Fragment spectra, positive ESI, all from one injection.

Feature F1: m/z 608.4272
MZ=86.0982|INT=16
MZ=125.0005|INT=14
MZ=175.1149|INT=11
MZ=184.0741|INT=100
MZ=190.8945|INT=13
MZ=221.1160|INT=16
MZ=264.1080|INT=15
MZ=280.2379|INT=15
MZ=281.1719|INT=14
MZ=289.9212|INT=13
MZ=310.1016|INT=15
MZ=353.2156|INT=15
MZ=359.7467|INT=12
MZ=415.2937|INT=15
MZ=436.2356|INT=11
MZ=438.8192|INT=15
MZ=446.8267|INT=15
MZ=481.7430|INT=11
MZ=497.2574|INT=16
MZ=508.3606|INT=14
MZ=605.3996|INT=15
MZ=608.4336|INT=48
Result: Likely the lipid PC 23:0 (C31H62NO8P, [M+H]+). Eluted at 9.6 min.

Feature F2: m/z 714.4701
MZ=80.9484|INT=3
MZ=86.0954|INT=2
MZ=124.9999|INT=10 C2H6O4P+
MZ=146.9815|INT=2
MZ=181.0528|INT=2
MZ=184.0740|INT=100 C5H15NO4P+
MZ=185.0796|INT=5
MZ=329.1631|INT=2
MZ=529.3524|INT=3
MZ=712.4769|INT=3
MZ=714.4702|INT=40 precursor
Result: Tentative composition C38H69NO9P+. Eluted at 10.0 min.

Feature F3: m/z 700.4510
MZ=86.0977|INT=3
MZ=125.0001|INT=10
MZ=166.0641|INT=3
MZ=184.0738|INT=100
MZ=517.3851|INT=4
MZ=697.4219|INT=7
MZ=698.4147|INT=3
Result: Tentative composition C35H68NNaO9P+. This ion alone may not settle the call. Eluted at 10.2 min.

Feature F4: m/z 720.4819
MZ=125.0014|INT=10
MZ=166.0624|INT=2
MZ=184.0739|INT=100 C5H15NO4P+
MZ=185.0745|INT=5
MZ=717.4874|INT=7
MZ=718.4980|INT=2
MZ=720.4835|INT=21 precursor
Result: Tentative composition C37H71NO10P+. Eluted at 10.3 min.

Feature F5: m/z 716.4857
MZ=86.0975|INT=2
MZ=124.9990|INT=4
MZ=166.0630|INT=4
MZ=184.0742|INT=100 C5H15NO4P+
MZ=185.0772|INT=4
MZ=714.4775|INT=2
MZ=716.4886|INT=16 precursor
Result: Tentative composition C38H71NO9P+. A better scan would help confirm this. Eluted at 10.3 min.

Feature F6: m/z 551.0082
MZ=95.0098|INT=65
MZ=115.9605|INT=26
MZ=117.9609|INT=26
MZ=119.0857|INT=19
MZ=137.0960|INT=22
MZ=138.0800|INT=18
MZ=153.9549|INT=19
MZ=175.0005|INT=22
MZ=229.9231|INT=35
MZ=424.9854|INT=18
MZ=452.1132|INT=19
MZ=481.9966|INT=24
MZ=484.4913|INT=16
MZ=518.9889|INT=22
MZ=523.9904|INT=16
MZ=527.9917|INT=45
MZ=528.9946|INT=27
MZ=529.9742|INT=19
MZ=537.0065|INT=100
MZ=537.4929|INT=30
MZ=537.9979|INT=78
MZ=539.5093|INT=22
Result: Fragments with one fitting formula: 119.0857 C9H11+. No confident formula. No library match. Eluted at 10.4 min.

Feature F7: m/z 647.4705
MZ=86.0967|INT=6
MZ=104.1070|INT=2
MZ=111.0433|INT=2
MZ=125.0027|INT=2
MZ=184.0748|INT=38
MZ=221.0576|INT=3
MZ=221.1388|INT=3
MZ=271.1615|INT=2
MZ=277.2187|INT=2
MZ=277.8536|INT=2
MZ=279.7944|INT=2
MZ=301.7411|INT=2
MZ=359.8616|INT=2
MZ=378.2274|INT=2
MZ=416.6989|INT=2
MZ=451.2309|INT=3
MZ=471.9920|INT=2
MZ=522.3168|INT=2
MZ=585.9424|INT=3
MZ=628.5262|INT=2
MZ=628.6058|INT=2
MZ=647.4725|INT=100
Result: Fragments with one fitting formula: 104.1070 C5H14NO+, 86.0967 C5H12N+. No confident formula. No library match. Eluted at 10.5 min.

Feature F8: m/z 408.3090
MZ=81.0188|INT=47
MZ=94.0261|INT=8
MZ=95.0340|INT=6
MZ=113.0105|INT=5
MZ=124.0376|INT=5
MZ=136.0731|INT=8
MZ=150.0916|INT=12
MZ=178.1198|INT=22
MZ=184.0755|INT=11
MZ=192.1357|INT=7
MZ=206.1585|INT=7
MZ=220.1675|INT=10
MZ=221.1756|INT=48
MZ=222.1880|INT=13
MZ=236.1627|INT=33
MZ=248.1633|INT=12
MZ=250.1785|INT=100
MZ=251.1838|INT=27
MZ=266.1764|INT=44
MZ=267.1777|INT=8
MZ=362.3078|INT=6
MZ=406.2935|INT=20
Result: Tentative composition C24H42NO4+. A better scan would help confirm this. Eluted at 10.5 min.

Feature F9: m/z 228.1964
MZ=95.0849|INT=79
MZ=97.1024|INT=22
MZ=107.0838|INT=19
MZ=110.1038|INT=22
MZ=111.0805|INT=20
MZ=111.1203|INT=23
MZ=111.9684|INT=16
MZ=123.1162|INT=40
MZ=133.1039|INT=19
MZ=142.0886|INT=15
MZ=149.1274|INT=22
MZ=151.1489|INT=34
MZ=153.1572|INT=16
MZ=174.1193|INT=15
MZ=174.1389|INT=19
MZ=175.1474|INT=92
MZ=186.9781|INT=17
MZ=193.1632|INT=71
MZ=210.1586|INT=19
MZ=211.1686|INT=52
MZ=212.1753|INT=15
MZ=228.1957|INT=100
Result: Ion formula C13H26NO2+; adduct and structure open. Eluted at 10.6 min.

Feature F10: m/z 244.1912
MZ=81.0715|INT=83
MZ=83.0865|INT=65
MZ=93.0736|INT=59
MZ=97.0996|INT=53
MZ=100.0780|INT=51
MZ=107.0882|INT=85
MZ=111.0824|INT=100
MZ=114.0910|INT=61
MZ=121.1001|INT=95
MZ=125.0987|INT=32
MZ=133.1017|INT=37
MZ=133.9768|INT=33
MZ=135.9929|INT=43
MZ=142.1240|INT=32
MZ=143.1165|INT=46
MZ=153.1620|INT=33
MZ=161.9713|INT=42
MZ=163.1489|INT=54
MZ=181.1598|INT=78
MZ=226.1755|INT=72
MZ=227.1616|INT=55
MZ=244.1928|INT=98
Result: Ion formula C13H26NO3+; adduct and structure open. Much of the strong signal is not assigned to this ion. Eluted at 10.6 min.

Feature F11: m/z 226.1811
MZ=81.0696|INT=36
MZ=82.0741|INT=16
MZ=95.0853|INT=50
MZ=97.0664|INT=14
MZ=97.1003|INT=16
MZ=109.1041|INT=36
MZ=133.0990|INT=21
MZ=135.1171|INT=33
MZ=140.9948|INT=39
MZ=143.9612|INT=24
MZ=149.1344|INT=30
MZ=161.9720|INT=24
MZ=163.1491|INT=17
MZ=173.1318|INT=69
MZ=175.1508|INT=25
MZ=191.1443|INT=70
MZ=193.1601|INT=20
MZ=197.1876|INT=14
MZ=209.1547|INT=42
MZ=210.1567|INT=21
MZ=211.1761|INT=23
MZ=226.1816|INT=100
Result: Ion formula C13H24NO2+; adduct and structure open. Eluted at 10.7 min.

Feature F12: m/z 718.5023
MZ=86.0979|INT=2
MZ=125.0000|INT=8 C2H6O4P+
MZ=184.0740|INT=100 C5H15NO4P+
MZ=185.0783|INT=6
MZ=341.3075|INT=3
MZ=718.5052|INT=33 precursor
Result: Tentative composition C38H73NO9P+. A better scan would help confirm this. Eluted at 10.8 min.

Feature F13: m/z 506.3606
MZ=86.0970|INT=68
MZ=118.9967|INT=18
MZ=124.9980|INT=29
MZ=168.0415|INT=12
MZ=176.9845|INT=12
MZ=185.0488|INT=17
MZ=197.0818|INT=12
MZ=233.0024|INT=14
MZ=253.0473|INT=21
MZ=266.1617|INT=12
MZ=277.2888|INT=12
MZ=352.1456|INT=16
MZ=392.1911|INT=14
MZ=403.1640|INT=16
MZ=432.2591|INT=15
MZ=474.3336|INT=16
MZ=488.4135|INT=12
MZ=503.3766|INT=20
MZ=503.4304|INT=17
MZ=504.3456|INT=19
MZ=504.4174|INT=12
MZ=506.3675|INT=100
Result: Precursor loses CH4O to 474.3336. Fragments with one fitting formula: 86.0970 C5H12N+. Possible markers: 86.0970 (leucine or isoleucine immonium). No confident formula. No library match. Eluted at 11.1 min.

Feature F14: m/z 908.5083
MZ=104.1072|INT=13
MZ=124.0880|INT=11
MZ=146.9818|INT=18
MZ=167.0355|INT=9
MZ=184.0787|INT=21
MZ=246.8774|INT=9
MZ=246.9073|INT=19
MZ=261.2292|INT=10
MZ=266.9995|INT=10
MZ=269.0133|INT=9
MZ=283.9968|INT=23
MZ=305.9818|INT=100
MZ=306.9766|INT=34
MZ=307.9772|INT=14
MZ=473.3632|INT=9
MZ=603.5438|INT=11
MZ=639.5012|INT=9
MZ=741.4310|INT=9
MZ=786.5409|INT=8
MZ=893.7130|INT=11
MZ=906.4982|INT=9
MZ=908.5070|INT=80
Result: Fragments with one fitting formula: 104.1072 C5H14NO+. No confident formula. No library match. Eluted at 12.4 min.

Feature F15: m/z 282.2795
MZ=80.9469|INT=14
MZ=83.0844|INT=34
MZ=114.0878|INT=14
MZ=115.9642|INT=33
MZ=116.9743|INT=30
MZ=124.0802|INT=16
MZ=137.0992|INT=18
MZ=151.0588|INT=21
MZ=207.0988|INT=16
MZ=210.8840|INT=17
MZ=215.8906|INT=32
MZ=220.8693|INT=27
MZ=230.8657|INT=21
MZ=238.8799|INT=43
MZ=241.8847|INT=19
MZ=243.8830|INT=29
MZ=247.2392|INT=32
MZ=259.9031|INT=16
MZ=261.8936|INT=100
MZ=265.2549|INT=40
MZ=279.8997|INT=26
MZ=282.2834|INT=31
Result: Tentative composition C18H36NO+. Much of the strong signal is not assigned to this ion. Eluted at 13.7 min.

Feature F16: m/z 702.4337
MZ=111.1148|INT=3
MZ=146.9138|INT=3
MZ=184.0741|INT=35 C5H15NO4P+
MZ=193.0730|INT=3
MZ=207.0889|INT=3
MZ=223.0605|INT=5 C11H11O5+
MZ=228.1513|INT=3
MZ=241.9467|INT=4
MZ=305.2407|INT=3
MZ=333.1846|INT=3
MZ=339.2880|INT=4
MZ=579.9791|INT=7
MZ=612.2563|INT=3
MZ=645.3694|INT=100 C32H56NO10P+•
MZ=646.3718|INT=36
MZ=647.3693|INT=10
MZ=648.3755|INT=4
MZ=664.0603|INT=4
MZ=698.3992|INT=3
MZ=698.6835|INT=3
MZ=699.2758|INT=3
MZ=699.4221|INT=14
Result: Tentative composition C36H65NO10P+. Eluted at 14.0 min.

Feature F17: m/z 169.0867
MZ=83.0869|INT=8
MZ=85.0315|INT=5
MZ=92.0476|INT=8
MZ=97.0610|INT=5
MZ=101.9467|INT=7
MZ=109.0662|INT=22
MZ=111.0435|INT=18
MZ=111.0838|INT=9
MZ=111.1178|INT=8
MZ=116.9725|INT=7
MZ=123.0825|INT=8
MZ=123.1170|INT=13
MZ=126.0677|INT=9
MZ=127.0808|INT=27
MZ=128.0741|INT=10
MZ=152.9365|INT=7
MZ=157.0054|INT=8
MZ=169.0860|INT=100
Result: Tentative composition C9H13O3+. Eluted at 14.1 min.

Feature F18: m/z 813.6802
MZ=86.0965|INT=9 C5H12N+
MZ=124.9991|INT=4
MZ=146.9820|INT=17
MZ=163.0443|INT=2
MZ=184.0729|INT=100 C5H15NO4P+
MZ=185.0784|INT=8
MZ=186.0929|INT=3
MZ=193.0794|INT=3
MZ=285.1405|INT=2
MZ=425.1302|INT=2
MZ=478.3178|INT=2
MZ=502.3251|INT=2
MZ=508.3715|INT=2
MZ=604.5603|INT=3
MZ=626.5276|INT=4 C37H73NO4P+ (C10H21NO2 lost)
MZ=627.5328|INT=3
MZ=752.5364|INT=3
MZ=809.5687|INT=6
MZ=810.6043|INT=18
MZ=811.5946|INT=7
MZ=811.6688|INT=3
Result: C47H94N2O6P+; most likely C47H93N2O6P as [M+H]+. No structure assigned. Eluted at 14.4 min.

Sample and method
Organism: Homo sapiens
Acquired on: maXis 4G
Preparation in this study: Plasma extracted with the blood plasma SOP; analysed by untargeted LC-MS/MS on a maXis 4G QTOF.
Material: blood plasma
Clinical group: healthy
Dataset: Nobel twin study blood plasma
